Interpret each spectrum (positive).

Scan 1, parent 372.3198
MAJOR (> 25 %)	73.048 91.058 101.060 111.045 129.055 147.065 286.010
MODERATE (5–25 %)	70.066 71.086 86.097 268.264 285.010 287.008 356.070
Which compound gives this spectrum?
Low-mass fragments fit 129.055 C6H9O3+, 111.045 C6H7O2+, 101.060 C5H9O2+, 86.097 C5H12N+, 71.086 C5H11+, 70.066 C4H8N+. tR 5.7 min.

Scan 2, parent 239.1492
MAJOR (> 25 %)	89.060 [C4H9O2+ (loss of C6H14O4)] 105.034 [C7H5O+ (loss of C3H18O5)] 133.086 [C6H13O3+ (loss of C4H10O3)] 163.076
MODERATE (5–25 %)	59.050 [C3H7O+ (loss of C7H16O5)] 195.123 [C8H19O5+ (loss of C2H4O)] 223.046
MINOR (≤ 5 %)	57.071 [C4H9+ (loss of C6H14O6)] 95.086 [C7H11+ (loss of C3H12O6)] 203.093
Which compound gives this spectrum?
[M+H]+ of C10H22O6; best candidate, uncertain: pentaethylene glycol, OCCOCCOCCOCCOCCO. Likely class: Organooxygen compounds. tR 5.6 min.
Candidates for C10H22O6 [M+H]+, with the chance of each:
  pentaethylene glycol, OCCOCCOCCOCCOCCO (64%)
  not listed (36%)

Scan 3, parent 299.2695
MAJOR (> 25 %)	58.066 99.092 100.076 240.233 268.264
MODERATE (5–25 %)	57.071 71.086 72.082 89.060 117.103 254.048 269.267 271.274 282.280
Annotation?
Ranked ion formulas (unconfirmed): C17H35N2O2+ (74% of fragment height). The first would be C17H34N2O2 as [M+H]+. Assuming C17H35N2O2+: fragment formulas: 240.233 C15H30NO+, 117.103 C5H13N2O+, 100.076 C5H10NO+, 99.092 C5H11N2+, 72.082 C4H10N+, 71.086 C5H11+, 58.066 C3H8N+, 57.071 C4H9+. tR 5.7 min.

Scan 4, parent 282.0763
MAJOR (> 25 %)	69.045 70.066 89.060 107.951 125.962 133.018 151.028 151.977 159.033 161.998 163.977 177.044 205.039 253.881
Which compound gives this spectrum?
Low-mass fragments fit 89.060 C4H9O2+, 70.066 C4H8N+, 69.045 C3H5N2+. tR 5.6 min.

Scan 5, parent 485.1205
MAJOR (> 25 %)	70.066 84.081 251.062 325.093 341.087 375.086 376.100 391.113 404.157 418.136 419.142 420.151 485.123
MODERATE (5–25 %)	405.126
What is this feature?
Low-mass fragments fit 84.081 C5H10N+, 70.066 C4H8N+. tR 5.7 min.

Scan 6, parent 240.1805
MAJOR (> 25 %)	89.060 [C4H9O2+ (loss of C6H17NO3)] 105.034 133.086
MODERATE (5–25 %)	57.071 [C4H9+ (loss of C6H17NO5)] 59.050 [C3H7O+ (loss of C7H19NO4)] 69.071 [C5H9+ (loss of C5H17NO5)] 73.029 [C3H5O2+ (loss of C7H21NO3)] 81.071 [C6H9+ (loss of C4H17NO5)] 90.064 95.086 [C7H11+ (loss of C3H15NO5)] 109.102 [C8H13+ (loss of C2H13NO5)] 163.076 183.174 195.124 [C8H19O5+ (loss of C2H7N)]
What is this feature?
Likely formula C10H22O5 ([M+NH4]+, ion C10H26NO5+). tR 5.7 min.
Candidates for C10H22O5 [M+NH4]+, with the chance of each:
  3,6,9,12-Tetraoxatetradecan-1-ol, CCOCCOCCOCCOCCO (16%)
  not listed (84%)

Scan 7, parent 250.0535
MAJOR (> 25 %)	98.985 150.068 [C9H10O2+•] 161.096 186.092 [C12H12NO+ (loss of O2S)] 250.054 [C12H12NO3S+ precursor]
MODERATE (5–25 %)	59.050 [C3H7O+ (loss of C9H5NO2S)] 152.047 [C8H8O3+•] 160.002 160.125 162.100 176.120 187.095 202.087 [C12H12NO2+ (loss of OS)] 235.030 [C11H9NO3S+•]
Which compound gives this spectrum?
Composition C12H12NO3S+; not identified further. This ion alone may not settle the call. tR 5.7 min.

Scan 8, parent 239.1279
MAJOR (> 25 %)	89.060 [C4H9O2+ (loss of C9H10O2)] 105.034 [C7H5O+ (loss of C6H14O3)] 133.086 [C6H13O3+ (loss of C7H6O)] 163.076 [C10H11O2+ (loss of C3H8O2)]
MODERATE (5–25 %)	59.050 [C3H7O+ (loss of C10H12O3)] 171.105 174.092 195.123 203.094 204.098 223.046 224.050
MINOR (≤ 5 %)	57.071 [C4H9+ (loss of C9H10O4)] 95.086 [C7H11+ (loss of C6H8O4)]
Which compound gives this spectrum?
Ion formula probably C13H19O4+. tR 5.7 min.

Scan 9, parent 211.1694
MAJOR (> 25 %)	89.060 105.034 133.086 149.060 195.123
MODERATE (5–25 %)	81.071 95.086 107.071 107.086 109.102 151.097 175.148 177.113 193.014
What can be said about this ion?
Likely formula C13H22O2 ([M+H]+, ion C13H23O2+). Some main peaks are unassigned, so the spectrum may be mixed. tR 5.7 min.

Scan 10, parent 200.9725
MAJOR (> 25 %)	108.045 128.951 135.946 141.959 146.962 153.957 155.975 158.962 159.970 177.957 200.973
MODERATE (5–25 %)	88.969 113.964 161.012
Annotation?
Reads as iron adduct ion (FeC5H7NO4+). tR 5.7 min.

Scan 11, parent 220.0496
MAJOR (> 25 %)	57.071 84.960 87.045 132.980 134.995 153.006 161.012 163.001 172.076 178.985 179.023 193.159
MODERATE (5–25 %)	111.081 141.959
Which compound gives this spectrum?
Reads as calcium adduct ion (CaC7H13N2O2Na+). tR 5.7 min.

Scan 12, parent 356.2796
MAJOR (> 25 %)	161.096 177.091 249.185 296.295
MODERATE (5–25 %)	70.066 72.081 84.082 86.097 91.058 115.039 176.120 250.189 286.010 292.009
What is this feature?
Ion formula probably C20H38NO4+. tR 5.7 min.

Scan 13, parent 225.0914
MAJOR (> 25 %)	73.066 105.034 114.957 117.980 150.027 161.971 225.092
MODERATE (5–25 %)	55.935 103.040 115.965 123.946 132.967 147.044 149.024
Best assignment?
Likely formula C15H12O2 ([M+H]+, ion C15H13O2+). Some main peaks are unassigned, so the spectrum may be mixed. tR 5.6 min.

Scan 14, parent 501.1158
MAJOR (> 25 %)	420.151 [C24H24N2O3S+•]
MODERATE (5–25 %)	70.066 [C4H8N+] 84.081 [C5H10N+] 110.072 160.112 [C11H14N+] 375.093 [C19H19O6S+ (loss of C5H6N2S)] 376.101 [C22H18NO3S+ (loss of C2H7NO3S)] 377.108 [C19H21O6S+ (loss of C5H4N2S)] 391.113 [C22H19N2O3S+ (loss of C2H6O3S)] 405.128 [C23H21N2O3S+ (loss of CH4O3S)] 419.143 [C24H23N2O3S+ (loss of H2O3S)] 421.155 501.116 [C24H25N2O6S2+ precursor]
MINOR (≤ 5 %)	129.103 [C6H13N2O+]
Best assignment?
Ion formula probably C24H25N2O6S2+. tR 5.7 min.

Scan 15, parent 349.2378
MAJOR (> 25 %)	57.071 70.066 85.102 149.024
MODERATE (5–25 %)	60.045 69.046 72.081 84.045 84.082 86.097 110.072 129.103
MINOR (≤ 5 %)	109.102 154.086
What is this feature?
Low-mass fragments fit 129.103 C6H13N2O+, 110.072 C5H8N3+, 86.097 C5H12N+, 85.102 C6H13+, 84.082 C5H10N+, 84.045 C4H6NO+, 72.081 C4H10N+, 70.066 C4H8N+, 69.046 C3H5N2+, 60.045 C2H6NO+, 57.071 C4H9+. tR 5.6 min.

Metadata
Source given for the study: environmental samples
Method: amino acid targeted analysis
Material: fracking fluid
Project: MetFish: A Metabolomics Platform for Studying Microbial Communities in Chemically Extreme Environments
